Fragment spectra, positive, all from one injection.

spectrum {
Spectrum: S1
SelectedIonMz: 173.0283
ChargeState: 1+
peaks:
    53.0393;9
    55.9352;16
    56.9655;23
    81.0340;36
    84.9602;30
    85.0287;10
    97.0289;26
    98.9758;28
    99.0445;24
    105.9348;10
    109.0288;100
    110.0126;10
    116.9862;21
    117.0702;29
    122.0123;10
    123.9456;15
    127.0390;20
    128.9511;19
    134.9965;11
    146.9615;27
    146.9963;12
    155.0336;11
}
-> Reads as inorganic or metal-containing ion. This scan alone may not settle the call. (p = 0.78). It comes off at 20 s.

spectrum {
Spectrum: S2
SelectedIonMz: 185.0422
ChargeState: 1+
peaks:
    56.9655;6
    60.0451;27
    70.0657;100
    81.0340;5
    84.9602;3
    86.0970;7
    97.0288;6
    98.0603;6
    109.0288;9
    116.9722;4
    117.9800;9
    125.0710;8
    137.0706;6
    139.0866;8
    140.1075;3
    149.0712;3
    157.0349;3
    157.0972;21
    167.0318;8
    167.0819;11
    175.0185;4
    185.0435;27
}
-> No formula scored well. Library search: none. It comes off at 19 s.

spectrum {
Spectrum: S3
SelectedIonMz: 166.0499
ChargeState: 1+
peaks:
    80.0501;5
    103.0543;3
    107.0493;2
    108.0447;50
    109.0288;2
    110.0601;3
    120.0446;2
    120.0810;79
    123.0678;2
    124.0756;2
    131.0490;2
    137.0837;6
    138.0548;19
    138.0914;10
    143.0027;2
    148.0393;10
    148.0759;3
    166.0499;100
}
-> C8H8NO3+; most likely C8H7NO3 as [M+H]+. No structure assigned. It comes off at 27 s.

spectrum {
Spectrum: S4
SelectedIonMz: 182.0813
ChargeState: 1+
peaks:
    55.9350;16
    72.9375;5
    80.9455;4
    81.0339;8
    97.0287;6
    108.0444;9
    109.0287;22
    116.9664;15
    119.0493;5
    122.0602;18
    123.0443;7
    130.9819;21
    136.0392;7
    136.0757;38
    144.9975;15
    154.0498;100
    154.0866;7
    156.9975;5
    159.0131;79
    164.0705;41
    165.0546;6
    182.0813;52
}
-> C9H12NO3+; most likely C9H11NO3 as [M+H]+. No structure assigned. (p = 0.74). It comes off at 20 s.
Assigned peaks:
- 81.0339: C5H5O+
- 97.0287: C5H5O2+
- 108.0444: C6H6NO+
- 109.0287: C6H5O2+
- 119.0493: C8H7O+
- 122.0602: C7H8NO+
- 123.0443: C7H7O2+
- 136.0392: C7H6NO2+
- 136.0757: C8H10NO+
- 154.0498: C7H8NO3+
- 154.0866: C8H12NO2+
- 164.0705: C9H10NO2+
- 165.0546: C9H9O3+
- 182.0813: C9H12NO3+ precursor

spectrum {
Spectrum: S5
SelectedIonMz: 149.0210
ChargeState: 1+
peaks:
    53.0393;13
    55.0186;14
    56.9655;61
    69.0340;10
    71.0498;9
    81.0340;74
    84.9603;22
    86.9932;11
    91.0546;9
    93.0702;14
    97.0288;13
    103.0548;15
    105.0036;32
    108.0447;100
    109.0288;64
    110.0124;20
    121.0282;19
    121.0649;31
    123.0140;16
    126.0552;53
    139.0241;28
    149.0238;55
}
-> Fragments with one fitting formula: 109.0288 C6H5O2+, 97.0288 C5H5O2+, 81.0340 C5H5O+, 69.0340 C4H5O+. No formula scored well. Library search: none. It comes off at 18 s.

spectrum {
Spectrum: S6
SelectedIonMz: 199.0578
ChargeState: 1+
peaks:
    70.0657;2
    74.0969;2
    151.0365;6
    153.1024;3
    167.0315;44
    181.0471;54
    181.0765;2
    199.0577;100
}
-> C7H12NaO5+; most likely C7H12O5 as [M+Na]+. No structure assigned. (p = 0.86). It comes off at 17 s.
Assigned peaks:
- 151.0365: C6H8NaO3+
- 167.0315: C6H8NaO4+
- 181.0471: C7H10NaO4+
- 199.0577: C7H12NaO5+ precursor

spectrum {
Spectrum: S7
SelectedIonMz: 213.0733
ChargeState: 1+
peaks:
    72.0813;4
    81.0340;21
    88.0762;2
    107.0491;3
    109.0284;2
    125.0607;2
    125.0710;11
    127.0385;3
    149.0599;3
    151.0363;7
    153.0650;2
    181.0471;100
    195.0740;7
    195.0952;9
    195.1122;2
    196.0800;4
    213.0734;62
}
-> C8H14NaO5+; most likely C8H14O5 as [M+Na]+. No structure assigned. (p = 0.86). It comes off at 23 s.
Assigned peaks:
- 81.0340: C5H5O+
- 151.0363: C6H8NaO3+
- 181.0471: C7H10NaO4+
- 213.0734: C8H14NaO5+ precursor

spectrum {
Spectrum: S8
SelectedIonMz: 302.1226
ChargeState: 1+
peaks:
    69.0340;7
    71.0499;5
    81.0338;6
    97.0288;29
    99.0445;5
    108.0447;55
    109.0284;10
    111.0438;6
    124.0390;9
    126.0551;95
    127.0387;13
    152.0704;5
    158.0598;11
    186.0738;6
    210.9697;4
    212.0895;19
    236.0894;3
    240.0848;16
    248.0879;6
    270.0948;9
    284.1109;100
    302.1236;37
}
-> Fragments with one fitting formula: 126.0551 C6H8NO2+, 111.0438 C6H7O2+, 109.0284 C6H5O2+, 108.0447 C6H6NO+, 97.0288 C5H5O2+, 81.0338 C5H5O+, 69.0340 C4H5O+. No formula scored well. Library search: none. It comes off at 20 s.

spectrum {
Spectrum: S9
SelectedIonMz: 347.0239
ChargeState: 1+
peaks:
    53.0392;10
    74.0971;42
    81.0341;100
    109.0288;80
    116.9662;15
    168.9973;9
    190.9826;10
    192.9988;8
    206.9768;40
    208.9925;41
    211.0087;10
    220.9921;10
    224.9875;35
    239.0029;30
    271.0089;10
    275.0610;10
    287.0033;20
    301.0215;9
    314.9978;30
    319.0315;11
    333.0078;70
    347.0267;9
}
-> Precursor loses CH4O to 314.9978, C2H4O2 to 287.0033. Fragments with one fitting formula: 109.0288 C6H5O2+, 81.0341 C5H5O+, 74.0971 C4H12N+, 53.0392 C4H5+. No formula scored well. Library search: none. It comes off at 26 s.

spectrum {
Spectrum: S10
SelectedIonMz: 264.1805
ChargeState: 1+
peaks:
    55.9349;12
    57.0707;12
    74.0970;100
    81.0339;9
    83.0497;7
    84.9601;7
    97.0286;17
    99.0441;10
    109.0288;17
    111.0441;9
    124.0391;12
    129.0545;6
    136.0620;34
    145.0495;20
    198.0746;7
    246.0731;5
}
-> Ion formula probably C12H26NO5+. (p = 0.50). It comes off at 20 s.
Assigned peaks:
- 57.0707: C4H9+
- 74.0970: C4H12N+
- 81.0339: C5H5O+
- 83.0497: C5H7O+
- 97.0286: C5H5O2+
- 99.0441: C5H7O2+
- 109.0288: C6H5O2+
- 111.0441: C6H7O2+
- 124.0391: C6H6NO2+
- 129.0545: C6H9O3+
- 145.0495: C6H9O4+

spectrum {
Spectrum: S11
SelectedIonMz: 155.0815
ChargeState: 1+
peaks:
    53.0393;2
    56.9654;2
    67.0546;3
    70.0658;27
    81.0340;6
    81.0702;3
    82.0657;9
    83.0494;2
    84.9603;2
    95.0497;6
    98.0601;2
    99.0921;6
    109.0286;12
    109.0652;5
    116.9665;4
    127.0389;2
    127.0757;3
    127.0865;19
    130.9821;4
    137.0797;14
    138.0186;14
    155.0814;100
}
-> [M+H]+ of C7H10N2O2; a weak lead is Cyclo-prolylglycine, O=C1NCC(=O)N2CCCC12 or something close to it. (p = 0.64). It comes off at 22 s.
Assigned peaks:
- 53.0393: C4H5+
- 67.0546: C5H7+
- 70.0658: C4H8N+
- 81.0340: C5H5O+
- 81.0702: C6H9+
- 82.0657: C5H8N+
- 83.0494: C5H7O+
- 95.0497: C6H7O+
- 98.0601: C5H8NO+
- 99.0921: C5H11N2+
- 109.0286: C6H5O2+
- 127.0865: C6H11N2O+
- 155.0814: C7H11N2O2+ precursor
Structure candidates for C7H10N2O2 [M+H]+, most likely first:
- Cyclo-prolylglycine, O=C1NCC(=O)N2CCCC12: 64%
- 6,7,8,8a-tetrahydro-4H-pyrrolo[1,2-a]pyrazine-1,3-dione, O=C1CN2CCCC2C(=O)N1: 5%
- 3-prop-2-enylpiperazine-2,5-dione, C=CCC1NC(=O)CNC1=O: 4%
- something else: 27%

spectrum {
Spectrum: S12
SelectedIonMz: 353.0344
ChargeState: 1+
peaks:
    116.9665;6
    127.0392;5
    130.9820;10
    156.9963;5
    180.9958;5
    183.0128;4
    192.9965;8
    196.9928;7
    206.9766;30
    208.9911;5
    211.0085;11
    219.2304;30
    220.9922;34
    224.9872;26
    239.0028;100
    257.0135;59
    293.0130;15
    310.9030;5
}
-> Precursor loses C2H4O2 to 293.0130, C5H8O4 to 220.9922, C6H10O4 to 206.9766. Fragments with one fitting formula: 127.0392 C6H7O3+. No formula scored well. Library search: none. It comes off at 24 s.

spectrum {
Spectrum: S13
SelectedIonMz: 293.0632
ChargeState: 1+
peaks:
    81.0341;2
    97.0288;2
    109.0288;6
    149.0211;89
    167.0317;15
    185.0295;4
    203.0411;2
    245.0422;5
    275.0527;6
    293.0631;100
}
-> C12H14NaO7+; most likely C12H14O7 as [M+Na]+. No structure assigned. (p = 0.86). It comes off at 18 s.
Assigned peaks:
- 109.0288: C6H5O2+
- 149.0211: C6H6NaO3+
- 167.0317: C6H8NaO4+
- 245.0422: C11H10NaO5+
- 275.0527: C12H12NaO6+
- 293.0631: C12H14NaO7+ precursor
Structure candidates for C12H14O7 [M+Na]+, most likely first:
- OCc1ccc(C(O)OC(O)c2ccc(CO)o2)o1 (in silico): 14%
- OCc1ccc(C2OC3C4COC(O4)C(O)C3O2)o1: 5%
- something else: 81%

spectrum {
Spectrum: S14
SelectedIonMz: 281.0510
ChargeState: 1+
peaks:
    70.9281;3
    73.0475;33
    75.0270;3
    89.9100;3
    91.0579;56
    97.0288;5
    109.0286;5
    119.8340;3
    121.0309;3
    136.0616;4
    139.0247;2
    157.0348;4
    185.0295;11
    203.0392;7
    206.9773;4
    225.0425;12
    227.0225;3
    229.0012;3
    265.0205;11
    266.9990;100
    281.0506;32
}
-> Reads as siloxane background ion. (p = 0.95). It comes off at 22 s.

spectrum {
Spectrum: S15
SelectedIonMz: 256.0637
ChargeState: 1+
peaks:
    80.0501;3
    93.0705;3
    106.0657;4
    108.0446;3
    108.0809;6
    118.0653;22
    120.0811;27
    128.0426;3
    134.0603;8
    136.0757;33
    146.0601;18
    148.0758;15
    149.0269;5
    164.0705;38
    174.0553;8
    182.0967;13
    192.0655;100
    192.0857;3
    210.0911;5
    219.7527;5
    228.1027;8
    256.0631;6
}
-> Formula candidates: C11H14NO4S+ (79% of fragment height). The first would be C11H13NO4S as [M+H]+. Under C11H14NO4S+: fragment formulas: 192.0655 C10H10NO3+, 174.0553 C10H8NO2+, 164.0705 C9H10NO2+, 149.0269 C5H9O3S+, 148.0758 C9H10NO+, 146.0601 C9H8NO+, 136.0757 C8H10NO+, 134.0603 C8H8NO+, 120.0811 C8H10N+, 118.0653 C8H8N+, 108.0809 C7H10N+. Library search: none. It comes off at 25 s.

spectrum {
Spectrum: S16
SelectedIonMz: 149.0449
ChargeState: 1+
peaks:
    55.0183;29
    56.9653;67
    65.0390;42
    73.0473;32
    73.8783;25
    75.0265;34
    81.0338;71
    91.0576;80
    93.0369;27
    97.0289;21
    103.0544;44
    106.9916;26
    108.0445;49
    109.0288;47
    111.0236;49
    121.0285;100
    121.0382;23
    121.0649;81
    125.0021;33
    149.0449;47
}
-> Fragments with one fitting formula: 97.0289 C5H5O2+, 81.0338 C5H5O+, 55.0183 C3H3O+. No formula scored well. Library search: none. It comes off at 21 s.

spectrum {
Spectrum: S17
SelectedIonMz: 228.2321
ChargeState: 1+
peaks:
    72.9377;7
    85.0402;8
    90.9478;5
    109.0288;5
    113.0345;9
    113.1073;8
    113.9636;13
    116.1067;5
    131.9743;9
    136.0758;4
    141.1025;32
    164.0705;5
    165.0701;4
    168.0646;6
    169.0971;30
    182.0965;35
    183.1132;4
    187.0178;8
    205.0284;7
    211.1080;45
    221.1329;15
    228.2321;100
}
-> Ion formula probably C14H30NO+. This scan alone may not settle the call. Much of the strong signal is not assigned to this ion. It comes off at 26 s.

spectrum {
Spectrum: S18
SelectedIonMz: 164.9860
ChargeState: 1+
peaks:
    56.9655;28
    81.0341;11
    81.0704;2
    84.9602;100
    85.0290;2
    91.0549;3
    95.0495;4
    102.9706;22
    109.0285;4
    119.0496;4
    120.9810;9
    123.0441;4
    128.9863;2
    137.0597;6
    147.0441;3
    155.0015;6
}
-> Probably not a sample metabolite as such: calcium adduct ion, CaC6H5O3+. (p = 0.83). It comes off at 20 s.

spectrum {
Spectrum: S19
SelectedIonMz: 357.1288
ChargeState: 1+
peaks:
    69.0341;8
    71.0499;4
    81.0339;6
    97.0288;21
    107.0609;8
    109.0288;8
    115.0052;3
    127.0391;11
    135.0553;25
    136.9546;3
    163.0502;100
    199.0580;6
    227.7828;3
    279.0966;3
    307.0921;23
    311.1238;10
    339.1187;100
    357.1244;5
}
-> Ion formula probably C15H21N2O8+. (p = 0.82). It comes off at 26 s.
Assigned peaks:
- 69.0341: C4H5O+
- 81.0339: C5H5O+
- 97.0288: C5H5O2+
- 107.0609: C6H7N2+
- 109.0288: C6H5O2+
- 127.0391: C6H7O3+
- 135.0553: C7H7N2O+
- 163.0502: C8H7N2O2+
- 311.1238: C14H19N2O6+
- 339.1187: C15H19N2O7+

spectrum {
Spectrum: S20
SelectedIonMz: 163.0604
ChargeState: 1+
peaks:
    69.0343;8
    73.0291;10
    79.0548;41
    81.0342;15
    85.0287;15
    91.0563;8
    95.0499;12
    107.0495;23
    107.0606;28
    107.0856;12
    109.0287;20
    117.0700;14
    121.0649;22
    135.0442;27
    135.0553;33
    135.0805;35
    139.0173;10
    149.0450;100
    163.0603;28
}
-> Reads as siloxane background ion. (p = 0.95). It comes off at 21 s.

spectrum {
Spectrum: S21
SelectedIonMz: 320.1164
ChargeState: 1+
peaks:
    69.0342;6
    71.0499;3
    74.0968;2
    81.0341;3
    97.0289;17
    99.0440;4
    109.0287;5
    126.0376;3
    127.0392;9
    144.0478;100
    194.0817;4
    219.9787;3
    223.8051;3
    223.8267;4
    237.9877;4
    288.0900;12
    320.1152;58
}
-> Precursor loses CH4O to 288.0900. Formula candidates: C13H22NO6S+ (79% of fragment height). Under C13H22NO6S+: fragments: 288.0900 C12H18NO5S+, 144.0478 C6H10NOS+, 127.0392 C6H7O3+, 109.0287 C6H5O2+, 97.0289 C5H5O2+, 69.0342 C4H5O+. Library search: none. It comes off at 20 s.

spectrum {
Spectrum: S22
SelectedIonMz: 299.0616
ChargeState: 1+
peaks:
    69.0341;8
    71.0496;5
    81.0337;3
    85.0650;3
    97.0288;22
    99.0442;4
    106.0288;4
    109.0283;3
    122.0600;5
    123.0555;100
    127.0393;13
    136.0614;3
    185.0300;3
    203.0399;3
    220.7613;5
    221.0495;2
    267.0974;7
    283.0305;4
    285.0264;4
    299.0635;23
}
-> Fragments with one fitting formula: 97.0288 C5H5O2+, 69.0341 C4H5O+. Formula candidates: C12H16N2O3PS+ (78% of fragment height). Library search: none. It comes off at 22 s.

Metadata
The study covers: Botrytis cinerea, Bacillus subtilis
Acquired on: Q Exactive HF
Sample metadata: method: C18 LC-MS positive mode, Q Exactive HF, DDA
Study: Botrytis-Bacillus - Interaction
Accession: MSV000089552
